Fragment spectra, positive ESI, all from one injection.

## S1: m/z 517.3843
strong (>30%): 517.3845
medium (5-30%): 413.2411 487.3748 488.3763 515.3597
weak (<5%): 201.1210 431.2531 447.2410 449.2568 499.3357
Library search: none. No confident formula. Neutral losses: CH2O to 487.3748. tR 7.8 min.

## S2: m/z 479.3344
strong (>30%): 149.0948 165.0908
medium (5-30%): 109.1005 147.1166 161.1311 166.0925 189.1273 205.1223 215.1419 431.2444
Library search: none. No confident formula. Fragments with one fitting formula: 147.1166 C11H15+, 109.1005 C8H13+. tR 7.8 min.

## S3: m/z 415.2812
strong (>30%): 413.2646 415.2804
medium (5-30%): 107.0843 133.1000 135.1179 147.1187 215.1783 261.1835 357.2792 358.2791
Composition C24H40NaO4+; not identified further. Likely class: Steroids and steroid derivatives. tR 7.9 min.
Peak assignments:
m/z 107.0843 C8H11+
m/z 133.1000 C10H13+
m/z 215.1783 C16H23+
m/z 357.2792 C24H37O2+ loss of H3NaO2
m/z 415.2804 precursor

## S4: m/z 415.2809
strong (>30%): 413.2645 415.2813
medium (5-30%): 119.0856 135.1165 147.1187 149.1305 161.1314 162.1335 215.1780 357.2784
Composition C24H40NaO4+; not identified further. Likely class: Steroids and steroid derivatives. tR 7.9 min.
Peak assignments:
m/z 119.0856 C9H11+
m/z 135.1165 C10H15+
m/z 161.1314 C12H17+
m/z 415.2813 precursor

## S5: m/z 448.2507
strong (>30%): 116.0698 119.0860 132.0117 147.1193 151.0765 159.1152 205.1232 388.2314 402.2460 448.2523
Best ion formula, uncertain: C25H38NO4S+. This scan alone may not settle the call. tR 8.0 min.
Peak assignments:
m/z 116.0698 C5H10NO2+
m/z 119.0860 C9H11+
m/z 132.0117 C4H6NO2S+
m/z 147.1193 C8H19S+
m/z 205.1232 C13H17O2+
m/z 388.2314 C23H34NO2S+ loss of C2H4O2
m/z 402.2460 C24H36NO2S+ loss of CH2O2
m/z 448.2523 precursor

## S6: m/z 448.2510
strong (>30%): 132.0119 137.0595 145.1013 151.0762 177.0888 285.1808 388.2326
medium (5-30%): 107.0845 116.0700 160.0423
Best ion formula, uncertain: C25H38NO4S+. This scan alone may not settle the call. tR 8.0 min.
Peak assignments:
m/z 107.0845 C8H11+
m/z 116.0700 C5H10NO2+
m/z 132.0119 C4H6NO2S+
m/z 137.0595 C8H9O2+
m/z 145.1013 C11H13+
m/z 151.0762 C9H11O2+
m/z 160.0423 C6H10NO2S+
m/z 388.2326 C23H34NO2S+ loss of C2H4O2

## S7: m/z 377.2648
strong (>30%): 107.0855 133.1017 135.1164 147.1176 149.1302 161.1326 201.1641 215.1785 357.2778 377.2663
Best ion formula, uncertain: C23H37O4+. tR 8.1 min.
Peak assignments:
m/z 107.0855 C8H11+
m/z 133.1017 C10H13+
m/z 135.1164 C10H15+
m/z 147.1176 C11H15+
m/z 161.1326 C12H17+
m/z 201.1641 C15H21+
m/z 215.1785 C16H23+
m/z 377.2663 precursor

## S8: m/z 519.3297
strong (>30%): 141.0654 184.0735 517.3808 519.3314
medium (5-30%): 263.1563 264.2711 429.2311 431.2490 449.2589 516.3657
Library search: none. No confident formula. Fragments with one fitting formula: 141.0654 C6H9N2O2+. tR 8.1 min.

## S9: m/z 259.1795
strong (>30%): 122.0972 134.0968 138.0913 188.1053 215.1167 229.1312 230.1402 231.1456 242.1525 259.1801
Composition C16H23N2O+; not identified further. This scan alone may not settle the call. tR 8.1 min.

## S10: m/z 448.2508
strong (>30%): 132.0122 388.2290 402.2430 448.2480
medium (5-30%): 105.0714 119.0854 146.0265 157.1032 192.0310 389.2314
Best ion formula, uncertain: C25H38NO4S+. This scan alone may not settle the call. tR 8.1 min.
Peak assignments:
m/z 119.0854 C9H11+
m/z 132.0122 C4H6NO2S+
m/z 146.0265 C5H8NO2S+
m/z 157.1032 C9H17S+
m/z 192.0310 C6H10NO4S+
m/z 388.2290 C23H34NO2S+ loss of C2H4O2
m/z 402.2430 C24H36NO2S+ loss of CH2O2
m/z 448.2480 precursor

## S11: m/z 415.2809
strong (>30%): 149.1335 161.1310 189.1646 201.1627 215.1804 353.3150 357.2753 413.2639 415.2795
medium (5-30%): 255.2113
Likely formula C24H40O4 ([M+Na]+, ion C24H40NaO4+). Likely class: Steroids and steroid derivatives. This scan alone may not settle the call. tR 8.1 min.
Peak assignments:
m/z 189.1646 C14H21+
m/z 201.1627 C15H21+
m/z 215.1804 C16H23+
m/z 255.2113 C19H27+
m/z 357.2753 C22H38NaO2+ loss of C2H2O2
m/z 415.2795 precursor

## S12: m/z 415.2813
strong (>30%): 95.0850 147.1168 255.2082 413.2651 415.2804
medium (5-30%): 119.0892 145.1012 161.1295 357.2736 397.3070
Likely formula C24H40O4 ([M+Na]+, ion C24H40NaO4+). Likely class: Steroids and steroid derivatives. tR 8.2 min.
Peak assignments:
m/z 95.0850 C7H11+
m/z 145.1012 C11H13+
m/z 147.1168 C11H15+
m/z 357.2736 C22H38NaO2+ loss of C2H2O2
m/z 415.2804 precursor

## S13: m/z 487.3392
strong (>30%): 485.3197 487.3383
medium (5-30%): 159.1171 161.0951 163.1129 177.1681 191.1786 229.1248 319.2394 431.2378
Best ion formula, uncertain: C30H47O5+. Much of the strong signal is not assigned to this ion. tR 8.2 min.

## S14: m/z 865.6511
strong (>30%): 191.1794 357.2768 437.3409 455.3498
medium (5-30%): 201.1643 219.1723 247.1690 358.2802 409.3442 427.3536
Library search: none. No confident formula. tR 8.2 min.

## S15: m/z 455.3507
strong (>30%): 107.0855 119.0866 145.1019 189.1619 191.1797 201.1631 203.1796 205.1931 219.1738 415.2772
Likely formula C30H46O3 ([M+H]+, ion C30H47O3+). tR 8.3 min.

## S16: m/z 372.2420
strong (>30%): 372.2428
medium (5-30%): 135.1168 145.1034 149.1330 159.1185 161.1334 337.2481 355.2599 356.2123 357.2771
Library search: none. No confident formula. Fragments with one fitting formula: 149.1330 C11H17+, 135.1168 C10H15+. tR 8.3 min.

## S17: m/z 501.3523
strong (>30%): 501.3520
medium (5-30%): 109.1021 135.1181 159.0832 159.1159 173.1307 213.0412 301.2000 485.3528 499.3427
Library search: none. No confident formula. Fragments with one fitting formula: 159.1159 C12H15+, 109.1021 C8H13+. tR 8.3 min.

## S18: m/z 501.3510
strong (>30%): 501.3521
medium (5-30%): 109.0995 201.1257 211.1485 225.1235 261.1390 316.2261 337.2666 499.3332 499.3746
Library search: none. No confident formula. tR 8.3 min.

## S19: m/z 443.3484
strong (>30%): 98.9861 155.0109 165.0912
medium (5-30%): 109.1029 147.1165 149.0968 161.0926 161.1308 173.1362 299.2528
Composition C29H47O3+; not identified further. This scan alone may not settle the call. Much of the strong signal is not assigned to this ion. tR 8.3 min.

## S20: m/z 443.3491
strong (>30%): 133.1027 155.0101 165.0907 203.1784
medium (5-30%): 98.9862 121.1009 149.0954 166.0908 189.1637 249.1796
Best ion formula, uncertain: C29H47O3+. tR 8.4 min.

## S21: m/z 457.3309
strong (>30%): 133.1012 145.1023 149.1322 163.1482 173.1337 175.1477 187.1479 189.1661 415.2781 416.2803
Best ion formula, uncertain: C29H45O4+. tR 8.4 min.

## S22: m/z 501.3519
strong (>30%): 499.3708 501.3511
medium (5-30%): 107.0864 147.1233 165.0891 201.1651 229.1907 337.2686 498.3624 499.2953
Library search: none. No confident formula. Fragments with one fitting formula: 147.1233 C5H15N4O+, 107.0864 C8H11+. tR 8.4 min.

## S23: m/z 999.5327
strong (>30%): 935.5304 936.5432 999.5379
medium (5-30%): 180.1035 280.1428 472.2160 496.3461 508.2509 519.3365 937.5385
Likely formula C51H76N8O9S ([M+Na]+, ion C51H76N8NaO9S+). tR 8.5 min.
Chance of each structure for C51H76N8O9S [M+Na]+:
CCC(C)C1N=C(O)C(Cc2ccccc2)N=C(O)C(CC(C)C)N=C(O)C2CCCN2C(=O)C(Cc2ccccc2)N=C(O)C(C(C)C)N=C(O)C(CC(C)C)N=C(O)C(CC[S+](C)[O-])N=C1O (0.31)
Cyclolinopeptide E, CCC(C)C1NC(=O)C(Cc2ccccc2)NC(=O)C(C(C)CC)NC(=O)C2CCCN2C(=O)C(Cc2ccccc2)NC(=O)C(C(C)C)NC(=O)C(C(C)CC)NC(=O)C(CC[S+](C)[O-])NC1=O (0.10)
something else (0.59)

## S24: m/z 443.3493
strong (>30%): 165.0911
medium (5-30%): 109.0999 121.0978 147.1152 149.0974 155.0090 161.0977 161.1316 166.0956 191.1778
Best ion formula, uncertain: C29H47O3+. Likely class: Prenol lipids. tR 8.5 min.
Chance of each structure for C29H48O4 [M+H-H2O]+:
13'-carboxy-alpha-tocopherol, Cc1c(C)c2c(c(C)c1O)CCC(C)(CCCC(C)CCCC(C)CCCC(C)C(=O)O)O2 (0.14)
something else (0.86)
Peak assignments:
m/z 109.0999 C8H13+
m/z 161.1316 C12H17+
m/z 165.0911 C10H13O2+
m/z 191.1778 C14H23+

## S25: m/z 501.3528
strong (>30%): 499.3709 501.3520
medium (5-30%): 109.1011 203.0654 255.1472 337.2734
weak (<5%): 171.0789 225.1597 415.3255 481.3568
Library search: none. No confident formula. Fragments with one fitting formula: 109.1011 C8H13+. tR 8.5 min.

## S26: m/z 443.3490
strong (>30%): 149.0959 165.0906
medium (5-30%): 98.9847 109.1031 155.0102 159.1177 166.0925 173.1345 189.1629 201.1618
Best ion formula, uncertain: C29H47O3+. tR 8.6 min.
Peak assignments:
m/z 149.0959 C10H13O+
m/z 159.1177 C12H15+
m/z 165.0906 C10H13O2+
m/z 189.1629 C14H21+

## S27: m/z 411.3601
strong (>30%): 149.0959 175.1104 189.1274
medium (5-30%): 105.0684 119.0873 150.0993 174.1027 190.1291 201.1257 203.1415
Best ion formula, uncertain: C29H47O+. tR 8.6 min.
Peak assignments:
m/z 149.0959 C10H13O+
m/z 174.1027 C12H14O+•
m/z 175.1104 C12H15O+
m/z 189.1274 C13H17O+
m/z 201.1257 C14H17O+
m/z 203.1415 C14H19O+

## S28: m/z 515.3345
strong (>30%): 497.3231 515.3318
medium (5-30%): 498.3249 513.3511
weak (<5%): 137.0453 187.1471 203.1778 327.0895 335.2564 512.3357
Best ion formula, uncertain: C29H48NaO6+. This scan alone may not settle the call. tR 8.7 min.
Peak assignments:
m/z 137.0453 C4H9O5+
m/z 187.1471 C14H19+
m/z 497.3231 C29H46NaO5+ loss of H2O
m/z 515.3318 precursor

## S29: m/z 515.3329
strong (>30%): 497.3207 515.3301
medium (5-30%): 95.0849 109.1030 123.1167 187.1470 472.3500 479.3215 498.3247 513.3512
Best ion formula, uncertain: C29H48NaO6+. This scan alone may not settle the call. tR 8.7 min.

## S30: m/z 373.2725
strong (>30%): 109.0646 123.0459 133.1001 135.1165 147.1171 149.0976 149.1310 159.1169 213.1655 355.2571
Composition C24H37O3+; not identified further. tR 8.7 min.

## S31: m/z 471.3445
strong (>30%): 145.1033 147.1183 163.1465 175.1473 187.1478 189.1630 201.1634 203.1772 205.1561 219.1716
Composition C30H47O4+; not identified further. This scan alone may not settle the call. tR 8.7 min.

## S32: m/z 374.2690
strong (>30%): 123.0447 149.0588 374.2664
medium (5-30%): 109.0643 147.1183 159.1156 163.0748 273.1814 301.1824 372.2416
Best ion formula, uncertain: C23H36NO3+. tR 8.7 min.
Peak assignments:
m/z 109.0643 C7H9O+
m/z 123.0447 C7H7O2+
m/z 149.0588 C9H9O2+
m/z 159.1156 C12H15+
m/z 163.0748 C10H11O2+
m/z 374.2664 precursor

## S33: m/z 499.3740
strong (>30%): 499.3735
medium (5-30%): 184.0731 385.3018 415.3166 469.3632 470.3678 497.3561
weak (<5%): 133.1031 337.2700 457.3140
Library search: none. No confident formula. Neutral losses: CH2O to 469.3632. tR 8.8 min.

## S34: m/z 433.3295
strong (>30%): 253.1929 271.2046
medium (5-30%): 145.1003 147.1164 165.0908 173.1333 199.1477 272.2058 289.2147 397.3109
Likely formula C27H44O4 ([M+H]+, ion C27H45O4+). tR 8.8 min.
Chance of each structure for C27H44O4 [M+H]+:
Gitogenin, CC1CCC2(OC1)OC1CC3C4CCC5CC(O)C(O)CC5(C)C4CCC3(C)C1C2C (0.10)
5beta-spirostan-1beta,3alpha-diol, CC1CCC2(OC1)OC1CC3C4CCC5CC(O)CC(O)C5(C)C4CCC3(C)C1C2C (0.09)
Rockogenin, CC1CCC2(OC1)OC1CC3C4CCC5CC(O)CCC5(C)C4CC(O)C3(C)C1C2C (0.08)
Chlorogenin, CC1CCC2(OC1)OC1CC3C4CC(O)C5CC(O)CCC5(C)C4CCC3(C)C1C2C (0.04)
something else (0.69)
Peak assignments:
m/z 145.1003 C11H13+
m/z 147.1164 C11H15+
m/z 165.0908 C10H13O2+
m/z 173.1333 C13H17+
m/z 199.1477 C15H19+
m/z 271.2046 C19H27O+
m/z 289.2147 C19H29O2+
m/z 397.3109 C27H41O2+ loss of 2 H2O

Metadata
Sample origin: Homo sapiens
Instrument: maXis
Material: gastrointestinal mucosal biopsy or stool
Method: aqueous extract, maXis
Data set: Human dataset
